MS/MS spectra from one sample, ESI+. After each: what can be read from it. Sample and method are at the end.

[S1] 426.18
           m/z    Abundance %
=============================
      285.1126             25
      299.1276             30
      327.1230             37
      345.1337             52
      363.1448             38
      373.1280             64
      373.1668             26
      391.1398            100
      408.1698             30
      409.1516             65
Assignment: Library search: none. No confident formula. Elutes at 257 s.

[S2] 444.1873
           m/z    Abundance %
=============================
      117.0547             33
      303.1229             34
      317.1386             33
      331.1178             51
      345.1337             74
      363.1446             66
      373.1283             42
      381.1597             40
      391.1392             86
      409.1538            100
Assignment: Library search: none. No confident formula. Fragments with one fitting formula: 117.0547 C5H9O3+. Elutes at 258 s.

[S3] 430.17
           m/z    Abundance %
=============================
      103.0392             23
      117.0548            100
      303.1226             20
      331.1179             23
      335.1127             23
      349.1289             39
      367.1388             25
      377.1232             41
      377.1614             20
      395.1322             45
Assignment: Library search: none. No confident formula. Fragments with one fitting formula: 117.0548 C5H9O3+, 103.0392 C4H7O3+. Elutes at 260 s.

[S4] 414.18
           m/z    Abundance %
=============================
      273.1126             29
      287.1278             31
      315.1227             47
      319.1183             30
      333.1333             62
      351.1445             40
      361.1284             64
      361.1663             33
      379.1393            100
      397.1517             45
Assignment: Likely metal adduct ion. Elutes at 261 s.

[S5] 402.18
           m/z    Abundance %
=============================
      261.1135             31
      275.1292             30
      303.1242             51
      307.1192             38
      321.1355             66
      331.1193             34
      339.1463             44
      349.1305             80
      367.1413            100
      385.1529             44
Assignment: Probably not a sample metabolite as such: calcium adduct ion, CaC17H32NO7+. Elutes at 262 s.

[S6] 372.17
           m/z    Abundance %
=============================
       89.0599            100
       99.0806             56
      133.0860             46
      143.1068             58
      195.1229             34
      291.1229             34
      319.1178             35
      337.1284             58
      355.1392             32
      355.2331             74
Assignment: Likely metal adduct ion. A better scan would help confirm this. Elutes at 263 s.

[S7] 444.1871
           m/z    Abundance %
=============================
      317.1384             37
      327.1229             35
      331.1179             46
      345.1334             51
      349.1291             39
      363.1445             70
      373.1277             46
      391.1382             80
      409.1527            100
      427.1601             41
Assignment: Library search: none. No confident formula. Elutes at 265 s.

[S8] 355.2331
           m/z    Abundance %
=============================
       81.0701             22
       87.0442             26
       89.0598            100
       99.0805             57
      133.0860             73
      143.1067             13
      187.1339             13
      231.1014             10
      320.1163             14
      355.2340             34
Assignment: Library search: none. No confident formula. Fragments with one fitting formula: 143.1067 C8H15O2+, 133.0860 C6H13O3+, 99.0805 C6H11O+, 89.0598 C4H9O2+, 87.0442 C4H7O2+, 81.0701 C6H9+. Elutes at 265 s.

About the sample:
Source given for the study: environmental samples
Instrument: Q Exactive
Study design: Untargeted LC-MS/MS of solid-phase extracted dissolved organic matter from coral reef waters around Moorea. Samples include reef and mesocosm incubation waters with corals and algae, plus process blanks.
This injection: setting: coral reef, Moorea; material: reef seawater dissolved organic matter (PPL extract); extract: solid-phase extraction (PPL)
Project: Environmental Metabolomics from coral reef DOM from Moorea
